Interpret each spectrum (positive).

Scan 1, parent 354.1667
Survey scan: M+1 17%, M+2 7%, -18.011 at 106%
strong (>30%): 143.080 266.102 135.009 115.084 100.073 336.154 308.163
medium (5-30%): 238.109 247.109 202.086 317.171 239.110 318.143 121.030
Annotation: Fragments with one fitting formula: 143.080 C6H11N2O2+. No formula scored well. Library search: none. It comes off at 13.7 min. Energy setting: 26.

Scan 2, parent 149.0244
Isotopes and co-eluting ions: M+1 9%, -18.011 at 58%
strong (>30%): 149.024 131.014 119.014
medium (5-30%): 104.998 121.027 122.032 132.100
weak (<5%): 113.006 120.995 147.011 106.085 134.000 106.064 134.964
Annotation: Losses from the precursor: H2O to 131.014, CH2O to 119.014. No formula scored well. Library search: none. It comes off at 13.8 min. Energy setting: 9.

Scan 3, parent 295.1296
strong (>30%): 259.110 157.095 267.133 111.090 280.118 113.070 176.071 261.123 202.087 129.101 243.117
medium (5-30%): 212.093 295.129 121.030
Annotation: Losses from the precursor: 2 H2O to 259.110. Fragments with one fitting formula: 129.101 C6H13N2O+, 113.070 C5H9N2O+, 111.090 C6H11N2+. No formula scored well. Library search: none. It comes off at 13.8 min. Energy setting: 21.

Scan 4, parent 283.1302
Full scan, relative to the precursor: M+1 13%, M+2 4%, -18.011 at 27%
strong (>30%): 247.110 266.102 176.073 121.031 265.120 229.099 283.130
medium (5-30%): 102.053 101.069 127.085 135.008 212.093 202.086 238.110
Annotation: Likely formula C10H22N2O5S ([M+H]+, ion C10H23N2O5S+). (p = 0.76). It comes off at 13.8 min. Energy setting: 20.
Peaks:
101.069 C4H9N2O+
102.053 C4H8NO2+
121.031 C4H9O2S+
127.085 C6H11N2O+
176.073 C7H14NO2S+
212.093 C7H18NO4S+ loss of C3H5NO
229.099 C10H17N2O2S+ loss of 3 H2O
247.110 C10H19N2O3S+ loss of 2 H2O
265.120 C10H21N2O4S+ loss of H2O
266.102 C10H20NO5S+ loss of NH3
283.130 precursor

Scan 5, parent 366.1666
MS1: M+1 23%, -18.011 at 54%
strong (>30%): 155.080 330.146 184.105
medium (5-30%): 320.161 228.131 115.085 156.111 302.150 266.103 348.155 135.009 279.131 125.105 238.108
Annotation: Losses from the precursor: H2O to 348.155, 2 H2O to 330.146, CH2O2 to 320.161, CH2O2 + H2O to 302.150. Fragments with one fitting formula: 155.080 C7H11N2O2+, 115.085 C5H11N2O+. No formula scored well. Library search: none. It comes off at 13.8 min. Energy setting: 27.

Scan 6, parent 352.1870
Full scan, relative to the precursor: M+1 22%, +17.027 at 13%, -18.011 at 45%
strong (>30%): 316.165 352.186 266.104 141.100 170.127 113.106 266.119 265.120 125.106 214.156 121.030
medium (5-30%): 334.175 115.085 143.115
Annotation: Losses from the precursor: H2O to 334.175, 2 H2O to 316.165. Fragments with one fitting formula: 170.127 C8H16N3O+, 125.106 C7H13N2+, 115.085 C5H11N2O+, 113.106 C6H13N2+. No formula scored well. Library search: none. It comes off at 13.8 min. Energy setting: 26.

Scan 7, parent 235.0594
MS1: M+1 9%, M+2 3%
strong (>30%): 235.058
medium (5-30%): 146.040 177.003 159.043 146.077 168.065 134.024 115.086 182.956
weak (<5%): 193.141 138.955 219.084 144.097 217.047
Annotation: Fragments with one fitting formula: 115.086 C5H11N2O+. No formula scored well. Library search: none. It comes off at 13.9 min. Energy setting: 16.

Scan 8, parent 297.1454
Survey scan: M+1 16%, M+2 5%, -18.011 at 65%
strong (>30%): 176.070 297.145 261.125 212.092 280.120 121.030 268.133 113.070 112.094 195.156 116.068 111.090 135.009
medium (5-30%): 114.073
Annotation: Losses from the precursor: 2 H2O to 261.125. Fragments with one fitting formula: 113.070 C5H9N2O+, 111.090 C6H11N2+. No formula scored well. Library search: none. It comes off at 13.9 min. Energy setting: 21.

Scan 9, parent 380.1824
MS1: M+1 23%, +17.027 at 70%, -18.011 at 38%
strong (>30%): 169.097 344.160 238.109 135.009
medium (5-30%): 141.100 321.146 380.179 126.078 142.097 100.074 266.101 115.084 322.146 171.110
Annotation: Losses from the precursor: 2 H2O to 344.160. No formula scored well. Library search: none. It comes off at 13.9 min. Energy setting: 28.

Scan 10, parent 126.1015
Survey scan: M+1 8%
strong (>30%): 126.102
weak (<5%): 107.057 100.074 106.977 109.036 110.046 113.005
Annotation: Best ion formula, uncertain: C6H12N3+. It comes off at 13.9 min. Energy setting: 8.

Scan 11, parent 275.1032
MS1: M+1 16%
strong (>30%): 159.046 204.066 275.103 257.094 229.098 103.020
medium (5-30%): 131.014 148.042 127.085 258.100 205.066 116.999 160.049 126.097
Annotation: Losses from the precursor: CH2O2 to 229.098. No formula scored well. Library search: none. It comes off at 13.9 min. Energy setting: 20.

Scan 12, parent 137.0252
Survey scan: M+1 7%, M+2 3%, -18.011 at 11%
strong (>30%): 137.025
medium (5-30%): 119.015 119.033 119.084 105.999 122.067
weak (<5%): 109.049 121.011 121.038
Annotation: Losses from the precursor: H2O to 119.015. No formula scored well. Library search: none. It comes off at 13.9 min. Energy setting: 8.5.

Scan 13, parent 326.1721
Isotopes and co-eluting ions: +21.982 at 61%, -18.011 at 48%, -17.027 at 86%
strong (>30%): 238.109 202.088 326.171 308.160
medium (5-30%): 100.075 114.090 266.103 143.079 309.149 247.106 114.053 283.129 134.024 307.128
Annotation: Fragments with one fitting formula: 114.090 C6H12NO+, 100.075 C5H10NO+. No formula scored well. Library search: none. It comes off at 14.0 min. Energy setting: 24.

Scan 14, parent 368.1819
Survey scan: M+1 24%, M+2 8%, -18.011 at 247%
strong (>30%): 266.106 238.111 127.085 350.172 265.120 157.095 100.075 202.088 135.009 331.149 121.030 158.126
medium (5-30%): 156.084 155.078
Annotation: Losses from the precursor: H2O to 350.172. Candidate ion formulas, none certain: C14H30N3O6S+, score 0.81. If right, neutral C14H29N3O6S, [M+H]+. Under C14H30N3O6S+: assigned ions: 350.172 C14H28N3O5S+, 265.120 C10H21N2O4S+, 202.088 C9H16NO2S+, 157.095 C7H13N2O2+, 156.084 C8H14NS+, 135.009 C4H7O3S+, 127.085 C6H11N2O+, 121.030 C4H9O2S+, 100.075 C5H10NO+. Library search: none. It comes off at 14.0 min. Energy setting: 27.

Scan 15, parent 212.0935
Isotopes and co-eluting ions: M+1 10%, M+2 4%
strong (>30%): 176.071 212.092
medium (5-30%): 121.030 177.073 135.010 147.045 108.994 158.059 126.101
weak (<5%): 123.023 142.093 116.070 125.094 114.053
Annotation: Losses from the precursor: C3H9NO2 to 121.030. Fragments with one fitting formula: 126.101 C6H12N3+. No formula scored well. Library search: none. It comes off at 14.0 min. Energy setting: 14.5.

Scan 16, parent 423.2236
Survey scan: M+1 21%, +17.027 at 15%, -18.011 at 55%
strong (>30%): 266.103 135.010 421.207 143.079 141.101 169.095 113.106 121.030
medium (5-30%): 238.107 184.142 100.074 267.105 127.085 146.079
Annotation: Fragments with one fitting formula: 169.095 C8H13N2O2+, 141.101 C7H13N2O+, 100.074 C5H10NO+. No formula scored well. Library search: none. It comes off at 14.0 min. Energy setting: 31.

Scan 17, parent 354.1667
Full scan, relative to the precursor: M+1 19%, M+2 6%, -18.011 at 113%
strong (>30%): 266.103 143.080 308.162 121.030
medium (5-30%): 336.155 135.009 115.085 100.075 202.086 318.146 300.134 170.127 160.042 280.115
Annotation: Losses from the precursor: H2O to 336.155, 2 H2O to 318.146, CH2O2 to 308.162, 3 H2O to 300.134. Fragments with one fitting formula: 170.127 C8H16N3O+, 143.080 C6H11N2O2+, 100.075 C5H10NO+. No formula scored well. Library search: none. It comes off at 14.1 min. Energy setting: 26.

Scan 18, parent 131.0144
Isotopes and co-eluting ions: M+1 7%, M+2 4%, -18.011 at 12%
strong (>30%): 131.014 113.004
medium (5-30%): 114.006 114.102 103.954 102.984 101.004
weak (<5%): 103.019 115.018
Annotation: Losses from the precursor: H2O to 113.004. No formula scored well. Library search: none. It comes off at 14.1 min. Energy setting: 8.

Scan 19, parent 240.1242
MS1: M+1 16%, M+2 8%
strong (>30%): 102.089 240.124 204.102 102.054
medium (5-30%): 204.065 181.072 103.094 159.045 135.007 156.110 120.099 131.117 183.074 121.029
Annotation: Losses from the precursor: 2 H2O to 204.102. No formula scored well. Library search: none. It comes off at 14.1 min. Energy setting: 17.

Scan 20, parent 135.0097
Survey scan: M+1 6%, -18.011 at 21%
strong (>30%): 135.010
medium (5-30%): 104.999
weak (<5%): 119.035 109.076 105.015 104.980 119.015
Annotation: Losses from the precursor: CH2O to 104.999. No formula scored well. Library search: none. It comes off at 14.2 min. Energy setting: 8.

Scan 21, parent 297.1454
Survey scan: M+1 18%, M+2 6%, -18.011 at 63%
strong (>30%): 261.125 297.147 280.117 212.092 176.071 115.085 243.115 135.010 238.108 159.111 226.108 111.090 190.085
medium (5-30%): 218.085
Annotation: Losses from the precursor: 2 H2O to 261.125, 3 H2O to 243.115. Fragments with one fitting formula: 159.111 C7H15N2O2+, 115.085 C5H11N2O+. No formula scored well. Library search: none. It comes off at 14.2 min. Energy setting: 21.

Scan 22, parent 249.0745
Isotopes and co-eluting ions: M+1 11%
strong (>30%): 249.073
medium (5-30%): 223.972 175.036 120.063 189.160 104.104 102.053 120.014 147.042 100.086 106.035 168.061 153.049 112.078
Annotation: Fragments with one fitting formula: 100.086 C4H10N3+. No formula scored well. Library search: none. It comes off at 14.2 min. Energy setting: 17.

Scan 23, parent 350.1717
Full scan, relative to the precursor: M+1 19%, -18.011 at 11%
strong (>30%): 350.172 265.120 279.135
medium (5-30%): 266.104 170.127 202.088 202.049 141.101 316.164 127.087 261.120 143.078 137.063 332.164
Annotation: Likely iron adduct ion: FeC15H34O5+. (p = 0.57). It comes off at 14.2 min. Energy setting: 26.

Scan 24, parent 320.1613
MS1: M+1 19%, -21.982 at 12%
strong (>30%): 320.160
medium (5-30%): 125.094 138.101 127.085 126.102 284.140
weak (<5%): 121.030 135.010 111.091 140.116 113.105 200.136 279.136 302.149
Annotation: Losses from the precursor: 2 H2O to 284.140. Fragments with one fitting formula: 138.101 C7H12N3+, 126.102 C6H12N3+, 111.091 C6H11N2+. Candidate ion formulas, none certain: C13H26N3O4S+, score 0.16. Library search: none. It comes off at 14.3 min. Energy setting: 23.

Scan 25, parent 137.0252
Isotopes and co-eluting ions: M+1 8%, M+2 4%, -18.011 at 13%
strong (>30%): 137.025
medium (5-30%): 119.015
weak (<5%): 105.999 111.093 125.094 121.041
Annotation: Best ion formula, uncertain: C4H9O3S+. A better scan would help confirm this. (p = 0.72). It comes off at 14.3 min. Energy setting: 8.5.
Peaks:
119.015 C4H7O2S+ loss of H2O
137.025 precursor

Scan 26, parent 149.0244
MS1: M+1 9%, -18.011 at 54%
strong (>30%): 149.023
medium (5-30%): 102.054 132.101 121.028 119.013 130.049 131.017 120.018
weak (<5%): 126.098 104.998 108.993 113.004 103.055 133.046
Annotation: Losses from the precursor: CH2O to 119.013, 2 H2O to 113.004. Fragments with one fitting formula: 102.054 C4H8NO2+. No formula scored well. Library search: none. It comes off at 14.3 min. Energy setting: 9.

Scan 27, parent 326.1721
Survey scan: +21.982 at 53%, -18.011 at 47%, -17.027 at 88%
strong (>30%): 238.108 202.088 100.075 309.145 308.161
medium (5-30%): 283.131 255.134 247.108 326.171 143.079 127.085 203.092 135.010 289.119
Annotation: Losses from the precursor: NH3 to 309.145, H2O to 308.161. Fragments with one fitting formula: 127.085 C6H11N2O+, 100.075 C5H10NO+. No formula scored well. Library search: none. It comes off at 14.3 min. Energy setting: 24.

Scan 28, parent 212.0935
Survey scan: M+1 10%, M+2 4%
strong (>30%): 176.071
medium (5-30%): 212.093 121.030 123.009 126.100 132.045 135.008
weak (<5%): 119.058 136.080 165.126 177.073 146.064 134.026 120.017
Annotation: Losses from the precursor: 2 H2O to 176.071, C3H9NO2 to 121.030. No formula scored well. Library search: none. It comes off at 14.3 min. Energy setting: 14.5.

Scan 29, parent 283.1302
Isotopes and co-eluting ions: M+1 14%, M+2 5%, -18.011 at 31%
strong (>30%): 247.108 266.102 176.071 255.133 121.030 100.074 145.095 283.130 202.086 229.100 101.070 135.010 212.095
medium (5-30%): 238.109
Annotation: Likely formula C10H22N2O5S ([M+H]+, ion C10H23N2O5S+). (p = 0.76). It comes off at 14.4 min. Energy setting: 20.
Peaks:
100.074 C5H10NO+
101.070 C4H9N2O+
121.030 C4H9O2S+
135.010 C4H7O3S+
145.095 C6H13N2O2+
212.095 C10H16N2OS+•
238.109 C9H20NO4S+ loss of CH3NO
247.108 C10H19N2O3S+ loss of 2 H2O
266.102 C10H20NO5S+ loss of NH3
283.130 precursor

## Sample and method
Organism: Homo sapiens
MS platform: Agilent 6550 QTOF
Method: HILIC positive mode
Material: follicular fluid
Sample: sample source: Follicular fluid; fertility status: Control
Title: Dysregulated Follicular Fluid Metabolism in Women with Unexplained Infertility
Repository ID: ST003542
